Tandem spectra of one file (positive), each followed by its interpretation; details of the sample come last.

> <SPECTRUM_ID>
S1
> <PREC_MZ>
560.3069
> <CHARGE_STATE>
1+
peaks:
117.0549|1000 "C5H9O3+"
59.0496|539 "C3H7O+"
87.0441|539 "C4H7O2+"
103.0390|459 "C4H7O3+"
89.0599|428 "C4H9O2+"
331.2268|406 "C21H31O3+"
313.2160|379
295.2064|241 "C21H27O+"
301.2169|225 "C20H29O2+"
332.2299|157
133.0863|154 "C6H13O3+"
141.0186|110 "C6H5O4+"
101.0599|109 "C5H9O2+"
91.8891|107
131.0710|106 "C6H11O3+"
147.1017|103 "C7H15O3+"
253.1951|94 "C19H25+"
103.0756|92 "C5H11O2+"
291.1175|92 "C23H15+"
283.2057|88 "C20H27O+"
334.7250|84
333.7436|69
85.0286|67 "C4H5O2+"
282.1761|65
182.9569|64
239.7271|63
63.9626|45
//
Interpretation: Tentative composition C27H46NO11+. A better scan would help confirm this. Confidence 0.80. Eluted at 3.4 min.

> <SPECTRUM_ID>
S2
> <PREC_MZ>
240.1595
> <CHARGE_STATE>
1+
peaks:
205.1227|1000 "C13H17O2+ (H2O + NH3 lost)"
167.0857|985
163.0754|467 "C10H11O2+ (C3H11NO lost)"
159.1169|351 "C12H15+ (CH7NO3 lost)"
206.1261|173
240.1595|92 "C13H22NO3+ precursor"
222.1488|66 "C13H20NO2+ (H2O lost)"
164.0788|61
177.0912|50 "C11H13O2+ (C2H9NO lost)"
160.1201|47
107.0492|45 "C7H7O+ (C6H15NO2 lost)"
117.0700|31
119.0858|22
147.0808|20
//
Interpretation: Likely 2-Hydroxyibuprofen, CC(C(=O)O)c1ccc(CC(C)(C)O)cc1 (C13H18O3, [M+NH4]+). Class: Phenylpropanoic acids. Confidence 0.81. Eluted at 3.4 min.
Structure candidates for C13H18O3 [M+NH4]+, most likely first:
- 0.81 2-Hydroxyibuprofen, CC(C(=O)O)c1ccc(CC(C)(C)O)cc1
- 0.03 1-Hydroxyibuprofen, CC(C(=O)O)c1ccc(C(O)C(C)C)cc1
- 0.16 something else

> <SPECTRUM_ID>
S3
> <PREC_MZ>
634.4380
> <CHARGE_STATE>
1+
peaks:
89.0598|1000 "C4H9O2+"
133.0863|457 "C6H13O3+"
59.0497|344 "C3H7O+"
103.0755|190 "C5H11O2+"
147.1019|189 "C7H15O3+"
87.0442|153 "C4H7O2+"
101.0600|109 "C5H9O2+"
177.1127|78 "C8H17O4+"
191.1283|71 "C9H19O4+"
90.0632|43
85.0649|37
73.0288|33
134.0899|31
117.0548|31
57.0340|30
129.0915|29
145.0862|27
226.9522|25
131.0707|23
//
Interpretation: C29H64NO13+; most likely C29H60O13 as [M+NH4]+. No structure assigned. Class: Organooxygen compounds. Confidence 0.88. Eluted at 3.4 min.
Structure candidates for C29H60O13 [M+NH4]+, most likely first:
- 0.14 CCCCOCCOCCOCCOCCOCCOCCOCCOCCOCCOCCOCCOCCOC
- 0.86 something else

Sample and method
Source: Homo sapiens
Instrument: Q Exactive
Study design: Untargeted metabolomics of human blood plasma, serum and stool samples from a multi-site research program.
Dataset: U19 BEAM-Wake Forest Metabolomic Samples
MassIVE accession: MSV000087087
